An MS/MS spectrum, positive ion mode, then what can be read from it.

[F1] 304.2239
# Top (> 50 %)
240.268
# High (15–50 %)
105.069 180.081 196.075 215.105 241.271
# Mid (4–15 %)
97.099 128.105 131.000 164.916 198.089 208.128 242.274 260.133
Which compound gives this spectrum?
Ion formula probably C17H31NNaO2+. This ion alone may not settle the call. Much of the strong signal is not assigned to this ion. Retention time: 11.9 min.

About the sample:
Sample origin: Photorhabdus or Xenorhabdus
Acquired on: impact
Preparation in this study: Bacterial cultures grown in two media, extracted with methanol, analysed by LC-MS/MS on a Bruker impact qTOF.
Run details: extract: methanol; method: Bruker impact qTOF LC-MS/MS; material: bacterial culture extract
Project: PhotoXeno Thai screen
Tags: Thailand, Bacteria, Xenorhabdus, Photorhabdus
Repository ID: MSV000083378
